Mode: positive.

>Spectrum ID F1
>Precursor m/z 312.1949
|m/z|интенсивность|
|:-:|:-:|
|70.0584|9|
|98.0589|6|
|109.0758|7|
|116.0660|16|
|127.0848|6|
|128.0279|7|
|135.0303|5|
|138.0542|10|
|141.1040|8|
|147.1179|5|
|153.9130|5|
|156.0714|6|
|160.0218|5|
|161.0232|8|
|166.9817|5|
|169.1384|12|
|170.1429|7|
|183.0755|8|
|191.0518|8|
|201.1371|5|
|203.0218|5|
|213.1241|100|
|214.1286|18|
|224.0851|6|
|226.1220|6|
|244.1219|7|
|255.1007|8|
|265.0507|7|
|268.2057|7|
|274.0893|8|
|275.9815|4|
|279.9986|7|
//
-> [M+H]+ of C15H25N3O4; a weak lead is Val-pro-pro, CC(C)C(N)C(=O)N1CCCC1C(=O)N1CCCC1C(=O)O or something close to it. A better scan would help confirm this. Confidence 0.66. RT 115 s.
Assigned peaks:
  98.0589 C5H8NO+
  109.0758 C6H9N2+
  127.0848 C6H11N2O+ (C9H15NO3 lost)
  138.0542 C7H8NO2+ (C8H18N2O2 lost)
  141.1040 C7H13N2O+ (C8H13NO3 lost)
  147.1179 C11H15+ (C4H11N3O4 lost)
  161.0232 C9H5O3+ (C6H21N3O lost)
  183.0755 C8H11N2O3+ (C7H15NO lost)
  201.1371 C13H17N2+ (C2H9NO4 lost)
  213.1241 C10H17N2O3+ (C5H9NO lost)
Possible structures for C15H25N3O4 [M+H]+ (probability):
  Val-pro-pro, CC(C)C(N)C(=O)N1CCCC1C(=O)N1CCCC1C(=O)O (31%)
  CCCC(N)C(=O)N1CCCC1C(=O)N1CCCC1C(=O)O (in silico) (4%)
  other (65%)

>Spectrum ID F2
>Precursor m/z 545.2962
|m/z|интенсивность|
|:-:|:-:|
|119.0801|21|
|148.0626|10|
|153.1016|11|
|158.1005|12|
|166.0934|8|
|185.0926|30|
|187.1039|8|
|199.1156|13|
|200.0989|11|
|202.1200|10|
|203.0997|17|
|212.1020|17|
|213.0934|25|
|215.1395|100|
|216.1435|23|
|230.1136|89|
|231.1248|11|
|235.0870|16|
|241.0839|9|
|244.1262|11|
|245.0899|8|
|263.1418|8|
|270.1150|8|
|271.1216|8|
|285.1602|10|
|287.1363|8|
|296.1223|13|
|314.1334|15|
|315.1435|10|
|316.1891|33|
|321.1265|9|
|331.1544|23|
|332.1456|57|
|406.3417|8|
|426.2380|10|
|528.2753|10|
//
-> Likely formula C23H40N6O9 ([M+H]+, ion C23H41N6O9+). A better scan would help confirm this. Confidence 0.90. RT 115 s.
Assigned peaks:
  148.0626 C6H6N5+
  153.1016 C8H13N2O+
  185.0926 C8H13N2O3+
  212.1020 C9H14N3O3+
  215.1395 C10H19N2O3+
  230.1136 C9H16N3O4+
  235.0870 C15H11N2O+
  244.1262 C5H18N5O6+
  285.1602 C17H21N2O2+
  321.1265 C12H21N2O8+
  331.1544 C8H23N6O8+
  332.1456 C13H22N3O7+

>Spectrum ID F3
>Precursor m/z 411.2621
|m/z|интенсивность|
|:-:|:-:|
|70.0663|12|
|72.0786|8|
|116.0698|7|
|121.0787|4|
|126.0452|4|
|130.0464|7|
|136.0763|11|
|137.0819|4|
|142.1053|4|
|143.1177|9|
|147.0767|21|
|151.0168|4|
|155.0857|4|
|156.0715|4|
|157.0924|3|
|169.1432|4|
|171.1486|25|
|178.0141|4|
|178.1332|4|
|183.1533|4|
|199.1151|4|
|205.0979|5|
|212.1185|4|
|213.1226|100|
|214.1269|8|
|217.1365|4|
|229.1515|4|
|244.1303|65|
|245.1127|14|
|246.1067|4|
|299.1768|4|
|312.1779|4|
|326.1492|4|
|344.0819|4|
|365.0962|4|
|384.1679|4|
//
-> [M+H]+ of C20H34N4O5; a weak lead is CC(C)C(N)C(=O)NC(C(=O)N1CCCC1C(=O)N1CCCC1C(=O)O)C(C)C or something close to it. Likely class: Polypeptides. Confidence 0.66. RT 117 s.
Assigned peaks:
  70.0663 C4H8N+
  116.0698 C5H10NO2+
  136.0763 C8H10NO+
  143.1177 C7H15N2O+
  147.0767 C5H11N2O3+
  171.1486 C9H19N2O+
  178.1332 C10H16N3+
  205.0979 C11H13N2O2+
  213.1226 C10H17N2O3+ (C10H18N2O2 lost)
  244.1303 C10H18N3O4+ (C10H17NO lost)
  245.1127 C10H17N2O5+ (C10H18N2 lost)
  246.1067 C9H16N3O5+ (C11H19N lost)
Possible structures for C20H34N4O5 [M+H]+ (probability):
  CC(C)C(N)C(=O)NC(C(=O)N1CCCC1C(=O)N1CCCC1C(=O)O)C(C)C (66%)
  other (34%)

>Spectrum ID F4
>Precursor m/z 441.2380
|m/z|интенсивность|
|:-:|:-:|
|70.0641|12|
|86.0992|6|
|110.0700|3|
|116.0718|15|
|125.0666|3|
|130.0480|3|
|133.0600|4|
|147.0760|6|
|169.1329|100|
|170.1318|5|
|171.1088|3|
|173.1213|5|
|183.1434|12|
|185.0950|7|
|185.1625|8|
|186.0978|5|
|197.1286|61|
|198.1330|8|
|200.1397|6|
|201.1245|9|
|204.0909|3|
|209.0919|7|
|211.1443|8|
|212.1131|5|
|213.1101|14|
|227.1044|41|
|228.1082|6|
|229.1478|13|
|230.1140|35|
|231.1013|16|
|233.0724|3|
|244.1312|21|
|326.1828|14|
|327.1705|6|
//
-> Likely formula C20H32N4O7 ([M+H]+, ion C20H33N4O7+). A better scan would help confirm this. Confidence 0.72. RT 119 s.
Assigned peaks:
  70.0641 C4H8N+
  116.0718 C5H10NO2+
  147.0760 C5H11N2O3+
  169.1329 C9H17N2O+
  185.0950 C13H13O+
  197.1286 C10H17N2O2+
  200.1397 C9H18N3O2+
  201.1245 C9H17N2O3+
  209.0919 C10H13N2O3+
  211.1443 C11H19N2O2+
  212.1131 C7H18NO6+
  230.1140 C9H16N3O4+
  231.1013 C14H15O3+
  327.1705 C19H23N2O3+ (CH10N2O4 lost)

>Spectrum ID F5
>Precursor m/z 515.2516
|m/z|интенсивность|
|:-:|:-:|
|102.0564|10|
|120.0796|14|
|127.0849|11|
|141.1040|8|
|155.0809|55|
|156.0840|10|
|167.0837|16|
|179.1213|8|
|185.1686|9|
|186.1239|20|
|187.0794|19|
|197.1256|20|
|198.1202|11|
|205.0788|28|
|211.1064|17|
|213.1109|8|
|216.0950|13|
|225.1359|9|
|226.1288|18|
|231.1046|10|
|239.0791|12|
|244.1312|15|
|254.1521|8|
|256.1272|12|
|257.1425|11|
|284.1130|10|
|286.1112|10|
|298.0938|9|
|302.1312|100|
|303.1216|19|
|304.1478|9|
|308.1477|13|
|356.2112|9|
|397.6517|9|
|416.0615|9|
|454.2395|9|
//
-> Ion formula probably C21H35N6O9+. A better scan would help confirm this. Confidence 0.59. RT 119 s.
Assigned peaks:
  102.0564 C4H8NO2+
  120.0796 C8H10N+
  141.1040 C7H13N2O+
  155.0809 C7H11N2O2+
  167.0837 C13H11+
  186.1239 C8H16N3O2+
  197.1256 C5H17N4O4+
  211.1064 C10H15N2O3+
  284.1130 C13H18NO6+
  298.0938 C13H16NO7+
Possible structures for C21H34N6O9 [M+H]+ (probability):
  CC(C)C(NC(=O)C(N)CC(N)=O)C(=O)N1CCCC1C(=O)NCC(=O)NC(CCC(=O)O)C(=O)O (in silico) (11%)
  other (89%)

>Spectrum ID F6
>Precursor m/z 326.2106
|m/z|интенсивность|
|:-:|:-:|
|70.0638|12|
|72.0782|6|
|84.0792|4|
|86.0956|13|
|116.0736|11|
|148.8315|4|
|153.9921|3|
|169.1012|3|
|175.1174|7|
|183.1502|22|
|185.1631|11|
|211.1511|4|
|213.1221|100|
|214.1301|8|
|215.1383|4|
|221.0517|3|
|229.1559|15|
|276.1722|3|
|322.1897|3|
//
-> Ion formula probably C16H28N3O4+. A better scan would help confirm this. Confidence 0.71. RT 121 s.
Assigned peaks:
  70.0638 C4H8N+
  84.0792 C5H10N+
  86.0956 C5H12N+
  183.1502 C10H19N2O+ (C6H9NO3 lost)
  185.1631 C10H21N2O+ (C6H7NO3 lost)
  213.1221 C10H17N2O3+ (C6H11NO lost)
  229.1559 C11H21N2O3+ (C5H7NO lost)
Possible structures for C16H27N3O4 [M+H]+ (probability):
  Ile-Pro-Pro, CCC(C)C(N)C(=O)N1CCCC1C(=O)N1CCCC1C(=O)O (22%)
  Leu-Pro-Pro, CC(C)CC(N)C(=O)N1CCCC1C(=O)N1CCCC1C(=O)O (22%)
  other (56%)

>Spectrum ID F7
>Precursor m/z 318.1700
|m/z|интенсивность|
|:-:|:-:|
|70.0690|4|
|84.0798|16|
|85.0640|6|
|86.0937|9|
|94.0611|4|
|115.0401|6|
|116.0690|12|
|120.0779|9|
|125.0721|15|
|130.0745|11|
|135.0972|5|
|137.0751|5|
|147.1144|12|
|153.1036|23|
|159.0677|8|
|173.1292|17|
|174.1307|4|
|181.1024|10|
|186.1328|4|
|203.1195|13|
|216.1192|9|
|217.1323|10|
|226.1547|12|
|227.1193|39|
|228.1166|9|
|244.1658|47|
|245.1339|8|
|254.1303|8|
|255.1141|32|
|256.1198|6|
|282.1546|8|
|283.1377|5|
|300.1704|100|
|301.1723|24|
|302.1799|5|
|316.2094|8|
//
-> Ion formula probably C18H24NO4+. A better scan would help confirm this. Some main peaks are unassigned, so the spectrum may be mixed. RT 123 s.

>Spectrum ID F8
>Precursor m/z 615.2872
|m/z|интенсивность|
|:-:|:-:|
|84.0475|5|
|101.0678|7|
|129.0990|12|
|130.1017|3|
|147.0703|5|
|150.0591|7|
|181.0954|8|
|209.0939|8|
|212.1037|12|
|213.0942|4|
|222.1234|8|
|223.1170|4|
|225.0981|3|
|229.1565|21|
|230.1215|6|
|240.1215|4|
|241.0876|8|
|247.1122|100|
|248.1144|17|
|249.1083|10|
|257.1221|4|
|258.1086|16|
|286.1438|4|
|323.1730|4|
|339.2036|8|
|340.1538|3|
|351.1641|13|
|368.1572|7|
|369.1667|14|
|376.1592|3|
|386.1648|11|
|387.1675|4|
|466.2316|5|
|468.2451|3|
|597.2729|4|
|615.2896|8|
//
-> Likely formula C26H42N6O9S ([M+H]+, ion C26H43N6O9S+). A better scan would help confirm this. Confidence 0.74. RT 125 s.
Assigned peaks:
  147.0703 C4H11N4S+
  150.0591 C5H12NO2S+
  222.1234 C11H16N3O2+
  230.1215 C11H20NO2S+
Possible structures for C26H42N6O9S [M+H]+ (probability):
  CSCCC(NC(=O)C1CCCN1C(=O)C(CCC(=O)O)NC(=O)C(CCCCN)NC(=O)C1CCC(=O)N1)C(=O)O (in silico) (17%)
  other (83%)

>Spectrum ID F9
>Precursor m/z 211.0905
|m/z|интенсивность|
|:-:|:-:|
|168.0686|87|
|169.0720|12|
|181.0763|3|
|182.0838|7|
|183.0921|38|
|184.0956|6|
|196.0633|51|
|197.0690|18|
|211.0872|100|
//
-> Ion formula C10H15N2OS+; adduct and structure open. Another ion of the same compound would help confirm this. Some main peaks are unassigned, so the spectrum may be mixed. RT 125 s.

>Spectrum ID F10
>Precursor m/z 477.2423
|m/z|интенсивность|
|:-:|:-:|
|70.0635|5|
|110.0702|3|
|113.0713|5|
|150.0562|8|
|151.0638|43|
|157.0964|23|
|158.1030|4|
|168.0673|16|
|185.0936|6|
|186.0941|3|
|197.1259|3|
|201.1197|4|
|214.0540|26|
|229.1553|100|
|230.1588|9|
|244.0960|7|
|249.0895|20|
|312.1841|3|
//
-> Likely formula C20H36N4O7S ([M+H]+, ion C20H37N4O7S+). Confidence 0.88. RT 125 s.
Assigned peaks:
  70.0635 C4H8N+
  113.0713 C5H9N2O+
  150.0562 C8H8NO2+
  157.0964 C7H13N2O2+
  185.0936 C8H13N2O3+
  214.0540 C9H12NO3S+
  229.1553 C11H21N2O3+
Possible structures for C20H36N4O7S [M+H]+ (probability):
  CCC(C)C(NC(=O)C1CCCN1C(=O)C(CCS(C)=O)NC(=O)C(N)C(C)O)C(=O)O (in silico) (8%)
  CC(C)CC(NC(=O)C1CCCN1C(=O)C(CCS(C)=O)NC(=O)C(N)C(C)O)C(=O)O (in silico) (3%)
  other (89%)

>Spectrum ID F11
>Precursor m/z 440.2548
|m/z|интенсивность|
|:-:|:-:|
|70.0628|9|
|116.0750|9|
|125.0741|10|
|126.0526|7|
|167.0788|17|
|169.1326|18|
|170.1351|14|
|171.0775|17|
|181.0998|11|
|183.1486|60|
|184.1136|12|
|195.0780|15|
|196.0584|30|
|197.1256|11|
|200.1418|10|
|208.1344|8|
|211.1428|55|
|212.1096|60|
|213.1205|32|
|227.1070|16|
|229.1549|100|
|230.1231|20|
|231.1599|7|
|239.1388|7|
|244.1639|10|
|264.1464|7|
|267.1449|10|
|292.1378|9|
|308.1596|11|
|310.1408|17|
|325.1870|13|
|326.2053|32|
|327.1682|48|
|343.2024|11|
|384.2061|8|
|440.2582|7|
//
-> Likely formula C20H33N5O6 ([M+H]+, ion C20H34N5O6+). A better scan would help confirm this. Confidence 0.85. RT 127 s.
Assigned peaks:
  169.1326 C9H17N2O+
  171.0775 C7H11N2O3+
  181.0998 C14H13+
  183.1486 C10H19N2O+
  184.1136 C13H14N+
  195.0780 C9H11N2O3+
  197.1256 C5H17N4O4+
  200.1418 C14H18N+
  208.1344 C12H18NO2+
  211.1428 C11H19N2O2+
  213.1205 C5H17N4O5+
  227.1070 C15H15O2+
  229.1549 C11H21N2O3+
  230.1231 C8H16N5O3+
  239.1388 C12H19N2O3+
  244.1639 C11H22N3O3+ (C9H12N2O3 lost)
  267.1449 C12H19N4O3+ (C8H15NO3 lost)
  325.1870 C15H25N4O4+ (C5H9NO2 lost)
Possible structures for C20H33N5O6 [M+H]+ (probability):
  CCC(C)C(N)C(=O)N1CCCC1C(=O)NC(CC(N)=O)C(=O)N1CCCC1C(=O)O (in silico) (5%)
  CC(C)CC(N)C(=O)N1CCCC1C(=O)NC(CC(N)=O)C(=O)N1CCCC1C(=O)O (in silico) (5%)
  other (90%)

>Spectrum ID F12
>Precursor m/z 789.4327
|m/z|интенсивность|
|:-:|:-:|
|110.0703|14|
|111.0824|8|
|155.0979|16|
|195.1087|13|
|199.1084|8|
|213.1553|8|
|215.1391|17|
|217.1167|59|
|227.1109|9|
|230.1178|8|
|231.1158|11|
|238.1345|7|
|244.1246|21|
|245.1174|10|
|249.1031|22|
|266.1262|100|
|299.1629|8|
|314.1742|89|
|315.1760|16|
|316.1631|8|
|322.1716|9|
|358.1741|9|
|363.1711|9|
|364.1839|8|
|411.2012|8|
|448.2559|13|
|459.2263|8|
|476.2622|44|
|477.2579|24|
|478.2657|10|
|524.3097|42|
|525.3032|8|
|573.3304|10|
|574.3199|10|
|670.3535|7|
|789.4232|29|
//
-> Likely formula C36H56N10O10 ([M+H]+, ion C36H57N10O10+). Confidence 0.78. RT 127 s.
Assigned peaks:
  110.0703 C5H8N3+
  199.1084 C9H15N2O3+
  215.1391 C10H19N2O3+
  230.1178 C14H16NO2+
  789.4232 precursor
Possible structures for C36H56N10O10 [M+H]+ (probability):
  CCC(C)C(NC(=O)C1CCCN1C(=O)C(CCC(N)=O)NC(=O)C(N)Cc1cnc[nH]1)C(=O)N1CCCC1C(=O)N1CCCC1C(=O)NC(C(=O)O)C(C)O (in silico) (8%)
  CC(C)CC(NC(=O)C1CCCN1C(=O)C(CCC(N)=O)NC(=O)C(N)Cc1cnc[nH]1)C(=O)N1CCCC1C(=O)N1CCCC1C(=O)NC(C(=O)O)C(C)O (in silico) (6%)
  other (86%)

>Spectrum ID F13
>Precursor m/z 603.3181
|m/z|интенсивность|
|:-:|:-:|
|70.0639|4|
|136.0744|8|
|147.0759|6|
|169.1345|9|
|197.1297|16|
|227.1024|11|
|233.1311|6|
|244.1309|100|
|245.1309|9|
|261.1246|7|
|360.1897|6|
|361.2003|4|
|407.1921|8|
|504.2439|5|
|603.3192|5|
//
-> Likely CC(C)C(N)C(=O)N1CCCC1C(=O)NC(Cc1ccc(O)cc1)C(=O)N1CCCC1C(=O)NC(CCC(N)=O)C(=O)O or a close isomer (C29H42N6O8, [M+H]+). Likely class: Polypeptides. Confidence 0.77. RT 127 s.
Assigned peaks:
  70.0639 C4H8N+
  147.0759 C5H11N2O3+
  169.1345 C9H17N2O+
  197.1297 C10H17N2O2+
  504.2439 C24H34N5O7+ (C5H9NO lost)
  603.3192 precursor
Possible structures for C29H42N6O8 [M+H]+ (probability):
  CC(C)C(N)C(=O)N1CCCC1C(=O)NC(Cc1ccc(O)cc1)C(=O)N1CCCC1C(=O)NC(CCC(N)=O)C(=O)O (77%)
  other (23%)

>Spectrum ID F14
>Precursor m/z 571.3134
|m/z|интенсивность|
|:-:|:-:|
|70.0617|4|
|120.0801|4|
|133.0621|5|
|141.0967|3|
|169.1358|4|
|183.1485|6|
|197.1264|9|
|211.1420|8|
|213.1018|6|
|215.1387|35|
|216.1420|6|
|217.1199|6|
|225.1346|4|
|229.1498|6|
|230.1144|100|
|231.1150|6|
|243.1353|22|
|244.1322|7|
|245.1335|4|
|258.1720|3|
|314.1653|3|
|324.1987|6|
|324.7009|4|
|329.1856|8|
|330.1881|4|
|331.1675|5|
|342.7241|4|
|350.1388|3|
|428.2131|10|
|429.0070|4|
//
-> [M+H]+ of C25H42N6O9; a weak lead is CCC(C)C(NC(=O)C(N)CCC(=O)O)C(=O)NC(C(=O)N1CCCC1C(=O)NC(CC(N)=O)C(=O)O)C(C)C or something close to it. Confidence 0.51. RT 129 s.
Assigned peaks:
  120.0801 C8H10N+
  133.0621 C4H9N2O3+
  183.1485 C10H19N2O+
  213.1018 C13H13N2O+
  215.1387 C10H19N2O3+
  230.1144 C9H16N3O4+
  244.1322 C15H18NO2+
  324.1987 C14H30NO7+
Possible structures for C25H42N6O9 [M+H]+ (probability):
  CCC(C)C(NC(=O)C(N)CCC(=O)O)C(=O)NC(C(=O)N1CCCC1C(=O)NC(CC(N)=O)C(=O)O)C(C)C (18%)
  other (82%)

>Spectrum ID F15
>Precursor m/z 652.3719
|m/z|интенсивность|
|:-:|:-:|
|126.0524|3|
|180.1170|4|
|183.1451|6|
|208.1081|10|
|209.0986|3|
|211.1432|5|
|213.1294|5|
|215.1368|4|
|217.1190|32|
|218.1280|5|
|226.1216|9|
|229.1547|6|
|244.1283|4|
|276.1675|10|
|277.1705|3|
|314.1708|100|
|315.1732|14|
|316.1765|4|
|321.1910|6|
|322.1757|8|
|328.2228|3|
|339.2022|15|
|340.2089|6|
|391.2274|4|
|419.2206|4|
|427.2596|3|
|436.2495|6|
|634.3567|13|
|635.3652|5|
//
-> Likely formula C30H49N7O9 ([M+H]+, ion C30H50N7O9+). Likely class: Polypeptides. Confidence 0.89. RT 131 s.
Assigned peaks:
  208.1081 C10H14N3O2+
  211.1432 C11H19N2O2+
  218.1280 C12H16N3O+
  226.1216 C15H16NO+
  229.1547 C11H21N2O3+
  634.3567 C30H48N7O8+ (H2O lost)
Possible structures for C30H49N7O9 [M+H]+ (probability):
  CC(C)CC(NC(=O)C1CCCN1C(=O)C(N)CCC(N)=O)C(=O)N1CCCC1C(=O)N1CCCC1C(=O)NC(C(=O)O)C(C)O (in silico) (13%)
  other (87%)

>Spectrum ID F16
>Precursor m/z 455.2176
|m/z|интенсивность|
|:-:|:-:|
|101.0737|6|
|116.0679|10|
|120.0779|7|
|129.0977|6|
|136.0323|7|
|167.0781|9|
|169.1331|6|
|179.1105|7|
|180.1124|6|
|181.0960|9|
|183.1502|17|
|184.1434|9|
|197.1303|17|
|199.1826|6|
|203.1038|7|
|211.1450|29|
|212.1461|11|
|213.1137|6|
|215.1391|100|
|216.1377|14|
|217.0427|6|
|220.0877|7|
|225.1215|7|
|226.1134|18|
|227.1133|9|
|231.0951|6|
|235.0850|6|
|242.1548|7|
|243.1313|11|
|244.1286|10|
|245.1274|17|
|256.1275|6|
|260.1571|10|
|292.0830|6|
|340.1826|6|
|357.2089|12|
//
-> Likely formula C20H30N4O8 ([M+H]+, ion C20H31N4O8+). A better scan would help confirm this. Confidence 0.78. RT 132 s.
Assigned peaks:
  169.1331 C9H17N2O+
  180.1124 C9H14N3O+
  181.0960 C9H13N2O2+
  183.1502 C10H19N2O+
  184.1434 C9H18N3O+
  199.1826 C11H23N2O+
  203.1038 C8H15N2O4+
  211.1450 C11H19N2O2+
  215.1391 C10H19N2O3+
  216.1377 C14H18NO+
  220.0877 C14H10N3+
  242.1548 C16H20NO+
  244.1286 C10H18N3O4+
  245.1274 C14H17N2O2+
  256.1275 C11H18N3O4+ (C9H13NO4 lost)
  292.0830 C14H14NO6+ (C6H17N3O2 lost)
  357.2089 C16H29N4O5+ (C4H2O3 lost)
Possible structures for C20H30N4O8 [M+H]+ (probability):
  CC(C)C(NC(=O)C1CCCN1C(=O)C(CCC(=O)O)NC(=O)C1CCC(=O)N1)C(=O)O (in silico) (13%)
  other (87%)

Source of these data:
Species: Pseudomonas aeruginosa
Mass spectrometer: microTOF LC
Extract: ethyl acetate/methanol
Genotype: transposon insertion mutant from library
Strain: PA14
Title: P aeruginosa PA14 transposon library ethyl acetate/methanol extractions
